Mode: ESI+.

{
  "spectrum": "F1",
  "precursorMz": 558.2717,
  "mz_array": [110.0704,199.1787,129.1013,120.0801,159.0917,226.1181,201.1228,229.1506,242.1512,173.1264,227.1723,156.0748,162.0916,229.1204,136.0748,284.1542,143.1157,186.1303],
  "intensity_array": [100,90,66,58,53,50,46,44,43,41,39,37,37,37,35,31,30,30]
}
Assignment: Fragments with one fitting formula: 120.0801 C8H10N+. Often a marker: 120.0801 (phenylalanine immonium); isomers are possible. Elutes at 4.5 min.

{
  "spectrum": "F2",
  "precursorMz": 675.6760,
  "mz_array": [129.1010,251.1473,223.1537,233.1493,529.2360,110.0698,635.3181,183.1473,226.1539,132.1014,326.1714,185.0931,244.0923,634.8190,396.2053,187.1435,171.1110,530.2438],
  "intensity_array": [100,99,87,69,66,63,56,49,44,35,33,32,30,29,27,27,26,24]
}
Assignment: Unknown. Elutes at 4.5 min.

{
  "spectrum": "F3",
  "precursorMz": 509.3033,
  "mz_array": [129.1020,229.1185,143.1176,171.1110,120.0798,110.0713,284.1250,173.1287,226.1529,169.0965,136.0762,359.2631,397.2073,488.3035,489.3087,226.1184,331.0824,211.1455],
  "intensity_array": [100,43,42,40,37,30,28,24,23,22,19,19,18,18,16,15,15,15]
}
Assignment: Fragments with one fitting formula: 136.0762 C8H10NO+, 120.0798 C8H10N+. Often a marker: 136.0762 (tyrosine immonium), 120.0798 (phenylalanine immonium); isomers are possible. Elutes at 4.6 min.

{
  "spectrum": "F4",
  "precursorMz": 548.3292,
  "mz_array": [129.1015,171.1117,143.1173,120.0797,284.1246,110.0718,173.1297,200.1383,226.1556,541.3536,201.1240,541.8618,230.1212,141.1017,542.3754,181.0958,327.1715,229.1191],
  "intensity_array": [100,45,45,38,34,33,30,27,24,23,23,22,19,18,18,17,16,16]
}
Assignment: Fragments with one fitting formula: 120.0797 C8H10N+. Often a marker: 120.0797 (phenylalanine immonium); isomers are possible. Elutes at 4.6 min.

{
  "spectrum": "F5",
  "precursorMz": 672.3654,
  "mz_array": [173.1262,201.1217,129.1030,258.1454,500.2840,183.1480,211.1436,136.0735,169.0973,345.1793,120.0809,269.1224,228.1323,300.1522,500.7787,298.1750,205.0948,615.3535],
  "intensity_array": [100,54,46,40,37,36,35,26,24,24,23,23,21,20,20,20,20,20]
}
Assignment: Fragments with one fitting formula: 120.0809 C8H10N+. Often a marker: 120.0809 (phenylalanine immonium); isomers are possible. Elutes at 4.7 min.

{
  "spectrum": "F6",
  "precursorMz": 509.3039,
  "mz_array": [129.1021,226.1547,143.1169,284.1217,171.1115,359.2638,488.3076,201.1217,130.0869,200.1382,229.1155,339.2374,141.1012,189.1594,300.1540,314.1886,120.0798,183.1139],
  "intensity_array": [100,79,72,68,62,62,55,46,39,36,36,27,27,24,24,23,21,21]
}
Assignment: Fragments with one fitting formula: 130.0869 C6H12NO2+, 120.0798 C8H10N+. Often a marker: 120.0798 (phenylalanine immonium); isomers are possible. Elutes at 4.7 min.

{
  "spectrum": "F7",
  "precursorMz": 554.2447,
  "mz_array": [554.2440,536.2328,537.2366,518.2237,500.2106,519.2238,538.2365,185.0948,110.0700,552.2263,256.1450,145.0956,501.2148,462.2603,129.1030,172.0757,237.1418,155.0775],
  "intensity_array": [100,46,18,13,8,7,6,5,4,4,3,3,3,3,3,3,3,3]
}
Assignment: Losses from the precursor: H2O to 536.2328, 2 H2O to 518.2237, 3 H2O to 500.2106. Fragments with one fitting formula: 145.0956 C6H13N2O2+. Elutes at 4.9 min.

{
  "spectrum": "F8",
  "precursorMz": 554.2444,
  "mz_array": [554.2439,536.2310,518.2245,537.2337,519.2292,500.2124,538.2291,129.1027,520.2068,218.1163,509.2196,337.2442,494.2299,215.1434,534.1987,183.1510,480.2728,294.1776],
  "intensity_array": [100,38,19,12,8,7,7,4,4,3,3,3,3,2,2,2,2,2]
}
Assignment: Losses from the precursor: H2O to 536.2310, 2 H2O to 518.2245, 3 H2O to 500.2124. Fragments with one fitting formula: 129.1027 C6H13N2O+. Elutes at 4.9 min.

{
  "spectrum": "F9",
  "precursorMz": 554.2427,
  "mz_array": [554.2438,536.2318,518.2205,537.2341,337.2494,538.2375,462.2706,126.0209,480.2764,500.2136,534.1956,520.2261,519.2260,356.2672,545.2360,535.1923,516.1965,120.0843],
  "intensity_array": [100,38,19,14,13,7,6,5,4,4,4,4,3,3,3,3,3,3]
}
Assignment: Candidate ion formulas, none certain: C27H40NO9S+, score 0.11. Losses from the precursor: H2O to 536.2318, 2 H2O to 518.2205. Elutes at 5.0 min.

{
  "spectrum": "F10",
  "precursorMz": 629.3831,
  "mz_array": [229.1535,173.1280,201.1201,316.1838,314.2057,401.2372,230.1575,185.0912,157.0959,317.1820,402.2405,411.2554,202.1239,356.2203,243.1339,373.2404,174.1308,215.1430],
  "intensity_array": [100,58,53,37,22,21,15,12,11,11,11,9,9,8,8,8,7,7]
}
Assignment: Likely formula C29H52N6O9 ([M+H]+, ion C29H53N6O9+). Confidence 0.71. Elutes at 5.0 min.
Assigned peaks: 157.0959 C7H13N2O2+; 173.1280 C8H17N2O2+; 185.0912 C8H13N2O3+; 215.1430 C15H19O+; 229.1535 C11H21N2O3+; 314.2057 C15H28N3O4+; 401.2372 C18H33N4O6+; 402.2405 C15H36N3O9+

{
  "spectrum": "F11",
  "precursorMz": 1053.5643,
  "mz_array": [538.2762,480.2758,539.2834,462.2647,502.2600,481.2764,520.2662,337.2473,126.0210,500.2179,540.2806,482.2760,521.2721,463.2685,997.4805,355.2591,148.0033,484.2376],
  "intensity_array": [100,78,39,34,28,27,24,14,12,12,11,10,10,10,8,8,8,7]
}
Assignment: Composition C52H90N2NaO14S2+; not identified further. Class: Steroids and steroid derivatives. Confidence 1.00. Elutes at 5.0 min.
Assigned peaks: 126.0210 C2H8NO3S+

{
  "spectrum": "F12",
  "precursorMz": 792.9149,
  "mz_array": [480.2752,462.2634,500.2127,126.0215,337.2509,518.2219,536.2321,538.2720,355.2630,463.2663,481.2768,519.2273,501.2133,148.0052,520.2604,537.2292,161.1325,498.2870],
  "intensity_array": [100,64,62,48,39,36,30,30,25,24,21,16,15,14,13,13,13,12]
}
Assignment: Fragments with one fitting formula: 161.1325 C12H17+. Elutes at 5.0 min.

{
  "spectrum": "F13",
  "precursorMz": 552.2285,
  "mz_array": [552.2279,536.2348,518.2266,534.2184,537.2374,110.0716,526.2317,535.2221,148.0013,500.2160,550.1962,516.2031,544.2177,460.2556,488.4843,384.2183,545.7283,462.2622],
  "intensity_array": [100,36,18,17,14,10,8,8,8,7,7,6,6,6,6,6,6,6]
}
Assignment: Candidate ion formulas, none certain: C30H32F2N3O5+, score 0.25. Losses from the precursor: H2O to 534.2184. Elutes at 5.2 min.

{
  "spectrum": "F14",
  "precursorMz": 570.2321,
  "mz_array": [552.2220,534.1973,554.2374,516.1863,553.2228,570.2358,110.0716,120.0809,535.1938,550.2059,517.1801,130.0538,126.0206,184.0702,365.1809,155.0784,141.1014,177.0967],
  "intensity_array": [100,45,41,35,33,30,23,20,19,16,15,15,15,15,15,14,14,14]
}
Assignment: Losses from the precursor: H2O to 552.2220, H2O + NH3 to 535.1938. Fragments with one fitting formula: 120.0809 C8H10N+. Often a marker: 120.0809 (phenylalanine immonium); isomers are possible. Elutes at 5.2 min.

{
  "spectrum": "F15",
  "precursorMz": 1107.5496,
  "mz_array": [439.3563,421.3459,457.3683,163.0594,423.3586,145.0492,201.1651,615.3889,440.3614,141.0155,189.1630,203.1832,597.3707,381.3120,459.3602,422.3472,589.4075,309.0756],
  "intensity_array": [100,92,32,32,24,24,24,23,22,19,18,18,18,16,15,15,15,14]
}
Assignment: Tentatively CC1(C)CC2C3=CCC4C5(C)CCC(OC6OC(C(=O)O)C(O)C(O)C6OC6OC(CO)C(O)C(O)C6O)C(C)(CO)C5CCC4(C)C3(C)CCC2(C)C(OC2OCC(O)C(O)C2OC2OC(CO)C(O)C(O)C2O)C1O or a related isomer (C53H86O24, [M+H]+). Confidence 0.52. Elutes at 5.3 min.
Assigned peaks: 145.0492 C6H9O4+; 163.0594 C6H11O5+; 189.1630 C14H21+; 309.0756 C18H13O5+; 381.3120 C27H41O+; 421.3459 C30H45O+; 423.3586 C30H47O+; 439.3563 C30H47O2+; 457.3683 C30H49O3+; 459.3602 C33H47O+
Possible structures for C53H86O24 [M+H]+ (probability): Soyasaponin A2, CC1(C)CC2C3=CCC4C5(C)CCC(OC6OC(C(=O)O)C(O)C(O)C6OC6OC(CO)C(O)C(O)C6O)C(C)(CO)C5CCC4(C)C3(C)CCC2(C)C(OC2OCC(O)C(OC3OC(CO)C(O)C(O)C3O)C2O)C1O 0.30; CC1(C)CC2C3=CCC4C5(C)CCC(OC6OC(C(=O)O)C(O)C(O)C6OC6OC(CO)C(O)C(O)C6O)C(C)(CO)C5CCC4(C)C3(C)CCC2(C)C(OC2OCC(O)C(O)C2OC2OC(CO)C(O)C(O)C2O)C1O 0.15; CC1(C)CC2C3=CCC4C5(C)CCC(OC6OC(C(=O)O)C(O)C(O)C6OC6OC(CO)C(O)C(O)C6OC6OC(CO)C(O)C(O)C6O)C(C)(CO)C5CCC4(C)C3(C)CCC2(C)C(OC2OCC(O)C(O)C2O)C1O 0.10; other 0.45

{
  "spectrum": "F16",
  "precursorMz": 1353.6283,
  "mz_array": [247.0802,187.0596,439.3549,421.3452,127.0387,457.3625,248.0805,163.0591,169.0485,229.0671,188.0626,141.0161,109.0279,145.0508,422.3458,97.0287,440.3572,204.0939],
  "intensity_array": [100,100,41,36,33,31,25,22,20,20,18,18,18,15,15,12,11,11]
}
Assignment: Likely formula C63H100O31 ([M+H]+, ion C63H101O31+). Confidence 0.86. Elutes at 5.3 min.
Assigned peaks: 97.0287 C5H5O2+; 109.0279 C6H5O2+; 127.0387 C6H7O3+; 163.0591 C6H11O5+; 169.0485 C8H9O4+; 187.0596 C8H11O5+; 204.0939 C16H12+•; 247.0802 C10H15O7+; 248.0805 C17H12O2+•; 421.3452 C30H45O+; 439.3549 C30H47O2+; 457.3625 C30H49O3+
Possible structures for C63H100O31 [M+H]+ (probability): CC(=O)OCC1OC(OC2C(O)COC(OC3C(O)C(C)(C)CC4C5=CCC6C7(C)CCC(OC8OC(C(=O)O)C(O)C(O)C8OC8OC(CO)C(O)C(O)C8OC8OC(CO)C(O)C(O)C8O)C(C)(CO)C7CCC6(C)C5(C)CCC43C)C2O)C(O)C(OC(C)=O)C1O (in silico) 0.10; CC(=O)OCC1OC(OC2C(O)COC(OC3C(O)C(C)(C)CC4C5=CCC6C7(C)CCC(OC8OC(C(=O)O)C(O)C(O)C8OC8OC(CO)C(O)C(O)C8OC8OC(CO)C(O)C(O)C8O)C(C)(CO)C7CCC6(C)C5(C)CCC43C)C2O)C(O)C(O)C1OC(C)=O (in silico) 0.06; other 0.84

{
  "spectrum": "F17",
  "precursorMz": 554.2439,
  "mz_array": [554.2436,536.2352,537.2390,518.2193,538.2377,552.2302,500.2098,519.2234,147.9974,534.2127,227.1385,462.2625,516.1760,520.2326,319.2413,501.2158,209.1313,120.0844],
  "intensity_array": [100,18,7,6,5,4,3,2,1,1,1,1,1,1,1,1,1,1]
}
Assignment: Losses from the precursor: H2O to 536.2352, 2 H2O to 518.2193, 3 H2O to 500.2098. Elutes at 5.5 min.

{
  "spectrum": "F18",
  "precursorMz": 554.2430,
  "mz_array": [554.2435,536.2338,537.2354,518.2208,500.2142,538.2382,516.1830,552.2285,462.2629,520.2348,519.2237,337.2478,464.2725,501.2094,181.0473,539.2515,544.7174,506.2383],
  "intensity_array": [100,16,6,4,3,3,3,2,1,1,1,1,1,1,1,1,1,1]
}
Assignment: Candidate ion formulas, none certain: C27H42NO7P2+, score 0.19. Losses from the precursor: H2O to 536.2338, 2 H2O to 518.2208. Elutes at 5.5 min.

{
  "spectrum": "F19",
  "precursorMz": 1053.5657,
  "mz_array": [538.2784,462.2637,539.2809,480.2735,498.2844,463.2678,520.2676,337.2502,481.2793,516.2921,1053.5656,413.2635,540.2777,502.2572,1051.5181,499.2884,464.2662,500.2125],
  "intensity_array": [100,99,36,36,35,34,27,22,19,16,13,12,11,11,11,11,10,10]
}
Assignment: Composition C52H90N2NaO14S2+; not identified further. Class: Steroids and steroid derivatives. Confidence 1.00. Elutes at 5.6 min.

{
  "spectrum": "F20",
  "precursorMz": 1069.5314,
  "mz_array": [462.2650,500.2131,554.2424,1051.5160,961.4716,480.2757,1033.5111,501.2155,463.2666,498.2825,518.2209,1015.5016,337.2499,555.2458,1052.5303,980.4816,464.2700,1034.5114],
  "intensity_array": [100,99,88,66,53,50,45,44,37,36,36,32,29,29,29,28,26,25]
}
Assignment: Losses from the precursor: H2O to 1051.5160, 2 H2O to 1033.5111, 3 H2O to 1015.5016. Elutes at 5.6 min.

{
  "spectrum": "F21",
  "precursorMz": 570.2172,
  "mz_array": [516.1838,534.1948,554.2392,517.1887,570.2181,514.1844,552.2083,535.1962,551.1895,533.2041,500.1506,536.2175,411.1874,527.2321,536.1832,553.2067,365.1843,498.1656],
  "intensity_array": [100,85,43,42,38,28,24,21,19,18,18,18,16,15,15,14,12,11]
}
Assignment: Losses from the precursor: H2O to 552.2083, 2 H2O to 534.1948, 3 H2O to 516.1838. Elutes at 5.7 min.

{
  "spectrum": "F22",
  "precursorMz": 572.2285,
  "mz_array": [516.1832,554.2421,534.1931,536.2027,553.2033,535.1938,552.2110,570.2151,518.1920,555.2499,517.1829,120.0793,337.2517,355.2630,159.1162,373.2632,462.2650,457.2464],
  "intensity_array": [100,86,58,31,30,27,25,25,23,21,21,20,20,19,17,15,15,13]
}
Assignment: Fragments with one fitting formula: 159.1162 C12H15+. Elutes at 5.8 min.

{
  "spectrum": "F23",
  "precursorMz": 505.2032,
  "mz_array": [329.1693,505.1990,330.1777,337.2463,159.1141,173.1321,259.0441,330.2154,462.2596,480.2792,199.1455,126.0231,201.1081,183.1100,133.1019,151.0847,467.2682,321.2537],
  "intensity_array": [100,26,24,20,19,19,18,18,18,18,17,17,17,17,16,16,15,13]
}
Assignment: Ion formula probably C24H34NaO10+. Elutes at 5.9 min.

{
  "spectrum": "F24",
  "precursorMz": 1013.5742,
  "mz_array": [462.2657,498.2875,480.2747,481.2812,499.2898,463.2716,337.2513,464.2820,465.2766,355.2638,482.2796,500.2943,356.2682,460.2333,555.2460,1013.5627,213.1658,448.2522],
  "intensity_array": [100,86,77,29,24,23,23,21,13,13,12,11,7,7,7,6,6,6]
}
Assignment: Ion formula probably C52H89N2O13S2+. Another ion of the same compound would help confirm this. Confidence 0.58. Elutes at 5.9 min.
Assigned peaks: 213.1658 C13H25S+

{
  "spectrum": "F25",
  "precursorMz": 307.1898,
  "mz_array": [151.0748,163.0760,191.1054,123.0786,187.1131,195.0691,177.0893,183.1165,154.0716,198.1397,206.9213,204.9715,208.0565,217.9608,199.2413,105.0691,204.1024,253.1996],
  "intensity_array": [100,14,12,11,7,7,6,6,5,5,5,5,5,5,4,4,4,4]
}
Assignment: Likely formula C18H26O4 ([M+H]+, ion C18H27O4+). Confidence 0.73. Elutes at 5.9 min.
Assigned peaks: 105.0691 C8H9+; 151.0748 C9H11O2+; 177.0893 C11H13O2+; 191.1054 C12H15O2+
Possible structures for C18H26O4 [M+H]+ (probability): 5'-Carboxy-gamma-chromanol, Cc1c(O)cc2c(c1C)OC(C)(CCCC(C)C(=O)O)CC2 0.21; other 0.79

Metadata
Sample origin: Mus musculus
Mass spectrometer: maXis
Preparation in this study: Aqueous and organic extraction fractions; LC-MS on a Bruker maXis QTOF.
Extract: aqueous
Study: Mouse dataset
Tags: Mouse
Accession: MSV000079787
